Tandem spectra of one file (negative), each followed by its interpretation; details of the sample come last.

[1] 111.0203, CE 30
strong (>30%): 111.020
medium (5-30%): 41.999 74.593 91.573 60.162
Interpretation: Ion formula C4H3N2O2-; adduct and structure open. A better scan would help confirm this. It comes off at 300 s.

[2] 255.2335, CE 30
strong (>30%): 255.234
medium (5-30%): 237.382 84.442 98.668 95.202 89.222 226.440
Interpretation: Ion formula C16H31O2-; adduct and structure open. A better scan would help confirm this. The spectrum may be mixed. It comes off at 299 s.

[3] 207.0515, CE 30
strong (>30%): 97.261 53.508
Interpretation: Ion formula C7H11O7-; adduct and structure open. A better scan would help confirm this. Some main peaks are unassigned, so the spectrum may be mixed. It comes off at 302 s.

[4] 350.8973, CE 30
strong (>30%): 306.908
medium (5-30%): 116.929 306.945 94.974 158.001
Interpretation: Ion formula probably C13H5Cl4O3-. What was isolated is the M+2 isotope of that ion. It comes off at 302 s.

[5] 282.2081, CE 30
strong (>30%): 74.025 [C2H4NO2-] 282.209 [C16H28NO3- precursor]
weak (<5%): 265.177 95.985
Interpretation: Tentatively the lipid FA 14:1 amide of glycine (C16H29NO3, [M-H]-). It comes off at 304 s.

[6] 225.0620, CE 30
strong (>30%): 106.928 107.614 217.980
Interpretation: Ion formula C7H13O8-; adduct and structure open. A better scan would help confirm this. Some main peaks are unassigned, so the spectrum may be mixed. It comes off at 301 s.

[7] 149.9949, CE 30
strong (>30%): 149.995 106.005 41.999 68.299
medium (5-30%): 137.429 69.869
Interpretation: C5N3O3-; most likely C5HN3O3 as [M-H]-. No structure assigned. It comes off at 302 s.

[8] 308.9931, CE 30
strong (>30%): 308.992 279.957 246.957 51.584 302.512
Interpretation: Likely inorganic or metal-containing ion. A better scan would help confirm this. It comes off at 303 s.

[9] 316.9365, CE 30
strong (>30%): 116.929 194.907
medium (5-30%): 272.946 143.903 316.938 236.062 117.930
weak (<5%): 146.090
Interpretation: Likely inorganic or metal-containing ion. The spectrum may be mixed. It comes off at 299 s.

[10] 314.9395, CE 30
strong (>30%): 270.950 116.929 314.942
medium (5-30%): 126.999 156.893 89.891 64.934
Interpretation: Ion formula probably C13H6Cl3O3-. A better scan would help confirm this. Some main peaks are unassigned, so the spectrum may be mixed. It comes off at 299 s.

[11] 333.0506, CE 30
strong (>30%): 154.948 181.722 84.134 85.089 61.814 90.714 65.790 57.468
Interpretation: Likely inorganic or metal-containing ion. A better scan would help confirm this. It comes off at 301 s.

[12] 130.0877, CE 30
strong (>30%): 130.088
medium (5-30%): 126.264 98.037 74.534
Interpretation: Ion formula C6H12NO2-; adduct and structure open. A better scan would help confirm this. It comes off at 302 s.

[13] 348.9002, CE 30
strong (>30%): 304.911 [C12H5Cl4O- (CO2 lost)]
medium (5-30%): 156.981 166.205 52.975
Interpretation: C13H5Cl4O3-; most likely C13H6Cl4O3 as [M-H]-. No structure assigned. It comes off at 303 s.
Ranked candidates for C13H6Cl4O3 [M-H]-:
- 4,5-dichloro-2-(3,4-dichlorophenoxy)benzoic acid, O=C(O)c1cc(Cl)c(Cl)cc1Oc1ccc(Cl)c(Cl)c1, p=28%
- something else, p=72%

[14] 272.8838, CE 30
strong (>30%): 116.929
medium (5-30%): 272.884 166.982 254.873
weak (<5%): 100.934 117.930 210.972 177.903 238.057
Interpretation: Likely inorganic or metal-containing ion. It comes off at 301 s.

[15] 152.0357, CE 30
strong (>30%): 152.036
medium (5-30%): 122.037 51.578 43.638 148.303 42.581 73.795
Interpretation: Ion formula C7H6NO3-; adduct and structure open. A better scan would help confirm this. It comes off at 302 s.

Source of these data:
MS platform: Thermo Orbitrap Exploris 120
Sample: group: thermophile; material: sterilized milk culture; treatment: thermophilic isolate inoculated, 55 C for 48 hours; strain: isolate GR1; method: negative ion mode; chromatography: Reversed phase; ACQUITY UPLC HSS T3 (150 x 2.1mm,1.8um)
Title: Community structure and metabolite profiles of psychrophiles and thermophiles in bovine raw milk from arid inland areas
